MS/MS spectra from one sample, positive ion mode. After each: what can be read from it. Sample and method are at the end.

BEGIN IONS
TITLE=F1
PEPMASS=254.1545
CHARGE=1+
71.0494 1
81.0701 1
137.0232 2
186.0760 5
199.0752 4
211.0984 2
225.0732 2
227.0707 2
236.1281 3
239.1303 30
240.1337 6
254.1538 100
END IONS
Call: Tentative composition C17H20NO+. Observed at 189 s.

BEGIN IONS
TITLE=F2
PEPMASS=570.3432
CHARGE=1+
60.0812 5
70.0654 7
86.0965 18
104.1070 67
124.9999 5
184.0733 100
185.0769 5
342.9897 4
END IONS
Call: Tentatively the lipid LPC 18:1;O3 (C26H52NO10P, [M+H]+). Observed at 189 s.

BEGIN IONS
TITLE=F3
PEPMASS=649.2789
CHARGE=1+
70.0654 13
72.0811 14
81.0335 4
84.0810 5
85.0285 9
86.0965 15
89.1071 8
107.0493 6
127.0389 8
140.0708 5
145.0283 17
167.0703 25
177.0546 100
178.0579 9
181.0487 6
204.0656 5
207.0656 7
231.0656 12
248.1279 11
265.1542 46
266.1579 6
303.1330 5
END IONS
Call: Ion C35H41N2O10+, likely [M+H]+ of C35H40N2O10; structure open. Observed at 189 s.

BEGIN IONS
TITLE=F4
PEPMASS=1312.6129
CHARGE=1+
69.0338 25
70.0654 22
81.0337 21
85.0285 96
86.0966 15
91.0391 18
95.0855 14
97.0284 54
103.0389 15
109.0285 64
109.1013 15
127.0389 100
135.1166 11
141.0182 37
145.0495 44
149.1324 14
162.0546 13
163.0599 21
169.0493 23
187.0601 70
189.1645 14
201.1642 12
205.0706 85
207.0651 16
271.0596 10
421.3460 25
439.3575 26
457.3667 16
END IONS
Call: Tentative composition C60H98NO30+. Observed at 189 s.

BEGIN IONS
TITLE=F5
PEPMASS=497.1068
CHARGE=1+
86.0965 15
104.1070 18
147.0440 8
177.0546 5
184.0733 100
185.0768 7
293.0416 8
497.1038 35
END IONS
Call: Low-mass fragments fit 104.1070 C5H14NO+, 86.0965 C5H12N+. Often a marker: 104.1070 (choline); isomers are possible. Candidate ion formulas, none certain: C19H22N4O10P+, score 0.10. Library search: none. Observed at 190 s.

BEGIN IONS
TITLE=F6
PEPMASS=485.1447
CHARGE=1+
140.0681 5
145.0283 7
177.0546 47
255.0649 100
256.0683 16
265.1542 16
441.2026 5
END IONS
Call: Assigned ions: 255.0649 C15H11O4+, 177.0546 C10H9O3+, 145.0283 C9H5O2+. Ion C25H25O10+, likely [M+H]+ of C25H24O10; structure open. Observed at 193 s.
Chance of each structure for C25H24O10 [M+H]+: 0.21 CC=CC(=O)OCC1OC(Oc2ccc3c(=O)c(-c4ccc(O)cc4)coc3c2)C(O)C(O)C1O (in silico); 0.79 not listed

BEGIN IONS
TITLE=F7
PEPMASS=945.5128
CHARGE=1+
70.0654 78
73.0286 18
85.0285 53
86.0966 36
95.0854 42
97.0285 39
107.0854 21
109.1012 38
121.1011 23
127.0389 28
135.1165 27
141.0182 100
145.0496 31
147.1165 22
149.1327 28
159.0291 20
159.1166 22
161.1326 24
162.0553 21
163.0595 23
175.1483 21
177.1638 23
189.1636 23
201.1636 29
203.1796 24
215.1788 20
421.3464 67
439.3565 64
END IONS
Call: Low-mass fragments fit 161.1326 C12H17+, 149.1327 C11H17+, 135.1165 C10H15+, 109.1012 C8H13+, 95.0854 C7H11+, 86.0966 C5H12N+, 85.0285 C4H5O2+, 70.0654 C4H8N+. Often a marker: 86.0966 (leucine or isoleucine immonium), 70.0654 (proline immonium); isomers are possible. No confident formula. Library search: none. Observed at 194 s.

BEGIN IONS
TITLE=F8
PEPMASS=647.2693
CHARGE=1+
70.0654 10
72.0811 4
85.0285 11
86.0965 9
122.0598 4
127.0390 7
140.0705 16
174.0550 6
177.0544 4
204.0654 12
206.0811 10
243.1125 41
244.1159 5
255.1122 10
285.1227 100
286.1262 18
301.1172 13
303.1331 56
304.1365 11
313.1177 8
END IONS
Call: Low-mass fragments fit 86.0965 C5H12N+, 85.0285 C4H5O2+, 70.0654 C4H8N+. No confident formula. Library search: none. Observed at 194 s.

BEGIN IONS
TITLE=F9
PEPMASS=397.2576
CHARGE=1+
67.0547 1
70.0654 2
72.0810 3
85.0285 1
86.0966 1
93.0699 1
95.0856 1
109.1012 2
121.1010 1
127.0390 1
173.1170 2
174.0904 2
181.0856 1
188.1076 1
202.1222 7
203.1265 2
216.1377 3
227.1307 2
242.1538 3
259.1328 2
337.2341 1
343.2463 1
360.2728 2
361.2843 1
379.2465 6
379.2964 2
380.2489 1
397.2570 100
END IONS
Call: Mass differences fit H2O to 379.2465. Low-mass fragments fit 121.1010 C9H13+, 109.1012 C8H13+, 95.0856 C7H11+, 93.0699 C7H9+, 85.0285 C4H5O2+, 72.0810 C4H10N+, 70.0654 C4H8N+, 67.0547 C5H7+. Often a marker: 70.0654 (proline immonium); isomers are possible. No confident formula. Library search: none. Observed at 194 s.

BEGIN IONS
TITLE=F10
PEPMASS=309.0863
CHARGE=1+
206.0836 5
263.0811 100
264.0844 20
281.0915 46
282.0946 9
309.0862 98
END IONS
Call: Mass differences fit CO to 281.0915, CH2O2 to 263.0811. [M+H]+ of C17H12N2O4, probably Flazin, O=C(O)c1cc2c([nH]c3ccccc32)c(-c2ccc(CO)o2)n1. Observed at 194 s.
Chance of each structure for C17H12N2O4 [M+H]+: 0.75 Flazin, O=C(O)c1cc2c([nH]c3ccccc32)c(-c2ccc(CO)o2)n1; 0.25 not listed

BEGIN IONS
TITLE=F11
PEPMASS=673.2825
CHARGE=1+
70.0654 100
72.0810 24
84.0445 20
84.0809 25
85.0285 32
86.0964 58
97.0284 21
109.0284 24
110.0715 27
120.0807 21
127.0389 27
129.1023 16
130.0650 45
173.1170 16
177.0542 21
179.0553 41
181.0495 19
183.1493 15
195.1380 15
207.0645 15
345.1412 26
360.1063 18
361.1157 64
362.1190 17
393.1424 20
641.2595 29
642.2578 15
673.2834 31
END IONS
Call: Mass differences fit CH4O to 641.2595. Tentative composition C34H42N4NaO9+. Another ion of the same compound would help confirm this. Observed at 194 s.

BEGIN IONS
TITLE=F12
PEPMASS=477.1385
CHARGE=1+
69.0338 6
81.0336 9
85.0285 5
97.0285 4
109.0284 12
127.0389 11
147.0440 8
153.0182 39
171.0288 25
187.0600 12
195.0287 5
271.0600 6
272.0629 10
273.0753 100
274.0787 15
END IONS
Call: Assigned ions: 273.0753 C15H13O5+, 187.0600 C8H11O5+, 171.0288 C7H7O5+, 153.0182 C7H5O4+, 127.0389 C6H7O3+, 109.0284 C6H5O2+. Tentatively CC(=O)OCC1OC(Oc2cc(O)c3c(c2)OC(c2ccc(O)cc2)CC3=O)C(O)C(O)C1O or a related isomer (C23H24O11, [M+H]+). Class: Flavonoids. Observed at 195 s.
Chance of each structure for C23H24O11 [M+H]+: 0.11 CC(=O)OCC1OC(Oc2cc(O)c3c(c2)OC(c2ccc(O)cc2)CC3=O)C(O)C(O)C1O; 0.89 not listed

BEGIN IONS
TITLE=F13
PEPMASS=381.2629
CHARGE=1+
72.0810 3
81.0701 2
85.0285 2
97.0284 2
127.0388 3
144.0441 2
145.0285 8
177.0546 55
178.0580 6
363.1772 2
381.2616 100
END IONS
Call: Tentative composition C20H38NaO5+. Another ion of the same compound would help confirm this. Observed at 195 s.

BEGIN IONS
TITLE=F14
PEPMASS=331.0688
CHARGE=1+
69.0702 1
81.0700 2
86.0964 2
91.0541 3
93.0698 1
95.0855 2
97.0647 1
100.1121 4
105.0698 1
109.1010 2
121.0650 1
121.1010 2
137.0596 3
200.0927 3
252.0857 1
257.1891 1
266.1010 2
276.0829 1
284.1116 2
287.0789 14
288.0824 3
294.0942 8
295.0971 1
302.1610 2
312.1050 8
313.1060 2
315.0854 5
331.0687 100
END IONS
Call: Mass differences fit CO2 to 287.0789. Composition C17H12N2NaO4+; not identified further. Another ion of the same compound would help confirm this. Observed at 195 s.

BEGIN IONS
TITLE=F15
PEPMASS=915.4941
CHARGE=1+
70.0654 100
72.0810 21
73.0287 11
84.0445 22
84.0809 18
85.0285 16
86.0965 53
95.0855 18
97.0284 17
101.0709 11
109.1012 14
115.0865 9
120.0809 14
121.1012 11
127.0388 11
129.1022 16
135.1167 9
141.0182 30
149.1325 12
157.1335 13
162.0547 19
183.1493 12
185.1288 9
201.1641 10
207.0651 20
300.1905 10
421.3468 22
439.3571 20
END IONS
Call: Low-mass fragments fit 109.1012 C8H13+, 95.0855 C7H11+, 86.0965 C5H12N+, 85.0285 C4H5O2+, 84.0809 C5H10N+, 84.0445 C4H6NO+, 72.0810 C4H10N+, 70.0654 C4H8N+. Often a marker: 86.0965 (leucine or isoleucine immonium), 84.0809 (lysine or pipecolate immonium), 84.0445 (glutamate or glutamine fragment); isomers are possible. No confident formula. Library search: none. Observed at 196 s.

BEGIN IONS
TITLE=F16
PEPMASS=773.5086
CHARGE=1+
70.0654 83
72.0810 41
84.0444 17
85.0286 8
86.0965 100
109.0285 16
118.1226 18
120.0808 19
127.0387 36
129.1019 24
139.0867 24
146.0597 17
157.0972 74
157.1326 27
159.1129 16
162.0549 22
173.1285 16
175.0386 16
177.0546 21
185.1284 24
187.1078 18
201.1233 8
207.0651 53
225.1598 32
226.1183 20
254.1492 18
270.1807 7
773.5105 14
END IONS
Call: Low-mass fragments fit 120.0808 C8H10N+, 118.1226 C6H16NO+, 86.0965 C5H12N+, 85.0286 C4H5O2+, 84.0444 C4H6NO+, 72.0810 C4H10N+, 70.0654 C4H8N+. Often a marker: 120.0808 (phenylalanine immonium), 86.0965 (leucine or isoleucine immonium), 84.0444 (glutamate or glutamine fragment); isomers are possible. No confident formula. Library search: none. Observed at 196 s.

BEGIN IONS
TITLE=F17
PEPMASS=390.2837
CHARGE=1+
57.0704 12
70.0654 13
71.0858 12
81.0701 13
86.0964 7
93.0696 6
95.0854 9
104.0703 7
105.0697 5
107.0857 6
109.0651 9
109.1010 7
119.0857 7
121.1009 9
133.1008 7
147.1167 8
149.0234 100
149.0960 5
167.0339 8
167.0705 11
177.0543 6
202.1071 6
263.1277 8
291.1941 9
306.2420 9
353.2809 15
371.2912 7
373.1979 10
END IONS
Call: Tentative composition C20H40NO6+. Another ion of the same compound would help confirm this. Observed at 196 s.

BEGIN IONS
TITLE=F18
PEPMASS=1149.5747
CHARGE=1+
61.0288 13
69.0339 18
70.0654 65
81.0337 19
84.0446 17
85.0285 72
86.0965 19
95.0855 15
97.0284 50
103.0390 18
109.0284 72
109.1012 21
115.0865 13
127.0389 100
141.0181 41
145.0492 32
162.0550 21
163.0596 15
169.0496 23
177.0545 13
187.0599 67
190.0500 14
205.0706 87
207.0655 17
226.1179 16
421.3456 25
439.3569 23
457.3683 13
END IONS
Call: Low-mass fragments fit 109.1012 C8H13+, 103.0390 C4H7O3+, 86.0965 C5H12N+, 85.0285 C4H5O2+, 84.0446 C4H6NO+, 81.0337 C5H5O+, 70.0654 C4H8N+, 69.0339 C4H5O+. Often a marker: 86.0965 (leucine or isoleucine immonium), 84.0446 (glutamate or glutamine fragment), 70.0654 (proline immonium); isomers are possible. No confident formula. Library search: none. Observed at 197 s.

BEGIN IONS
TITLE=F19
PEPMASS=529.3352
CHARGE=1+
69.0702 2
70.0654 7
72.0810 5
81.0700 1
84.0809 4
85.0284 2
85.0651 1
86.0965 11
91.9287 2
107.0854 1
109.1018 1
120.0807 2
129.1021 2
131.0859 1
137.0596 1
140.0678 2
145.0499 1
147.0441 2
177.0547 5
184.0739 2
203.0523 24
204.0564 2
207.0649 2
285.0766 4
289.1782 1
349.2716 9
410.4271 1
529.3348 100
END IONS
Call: Mass differences fit C6H12O6 to 349.2716. Tentative composition C24H45N6O7+. The call may need more than this one scan. Observed at 197 s.

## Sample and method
Sample origin: Mus musculus
MS platform: Q Exactive
Preparation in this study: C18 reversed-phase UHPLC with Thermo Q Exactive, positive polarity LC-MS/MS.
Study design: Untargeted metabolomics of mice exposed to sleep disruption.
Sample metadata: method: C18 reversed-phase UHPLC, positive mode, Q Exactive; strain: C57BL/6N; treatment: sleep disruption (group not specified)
Study: ONR MouseStudy
Repository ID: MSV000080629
